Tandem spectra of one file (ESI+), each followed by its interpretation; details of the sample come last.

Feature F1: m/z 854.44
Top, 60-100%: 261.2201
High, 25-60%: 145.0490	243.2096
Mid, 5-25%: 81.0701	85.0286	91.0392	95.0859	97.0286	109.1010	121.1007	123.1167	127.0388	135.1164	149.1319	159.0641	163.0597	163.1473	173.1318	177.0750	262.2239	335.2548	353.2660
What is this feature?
By mass alone: 123.1167 C9H15+, 109.1010 C8H13+, 97.0286 C5H5O2+, 95.0859 C7H11+, 91.0392 C3H7O3+, 85.0286 C4H5O2+, 81.0701 C6H9+. RT = 14.3 min

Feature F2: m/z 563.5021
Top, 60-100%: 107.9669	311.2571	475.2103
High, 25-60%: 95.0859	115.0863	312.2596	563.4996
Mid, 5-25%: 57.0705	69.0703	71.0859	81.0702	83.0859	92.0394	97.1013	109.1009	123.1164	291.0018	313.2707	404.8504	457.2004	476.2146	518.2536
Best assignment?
By mass alone: 123.1164 C9H15+, 115.0863 C5H11N2O+, 109.1009 C8H13+, 97.1013 C7H13+, 95.0859 C7H11+, 83.0859 C6H11+, 81.0702 C6H9+, 71.0859 C5H11+, 69.0703 C5H9+, 57.0705 C4H9+. RT = 14.3 min

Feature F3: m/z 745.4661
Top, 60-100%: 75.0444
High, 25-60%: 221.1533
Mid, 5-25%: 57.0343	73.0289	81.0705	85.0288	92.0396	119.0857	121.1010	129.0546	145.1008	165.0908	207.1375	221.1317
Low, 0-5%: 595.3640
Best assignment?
By mass alone: 121.1010 C9H13+, 119.0857 C9H11+, 85.0288 C4H5O2+, 81.0705 C6H9+, 75.0444 C3H7O2+, 73.0289 C3H5O2+, 57.0343 C3H5O+. RT = 14.3 min

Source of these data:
Organism: Nostoc punctiforme
Instrument: Q Exactive
Preparation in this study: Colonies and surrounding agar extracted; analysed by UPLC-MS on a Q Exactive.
Extract: colony and surrounding agar
Genotype: wild type
Strain: ATCC 29133 (PCC 73102)
Dataset: Nostoc punctiforme ATCC 29133
Repository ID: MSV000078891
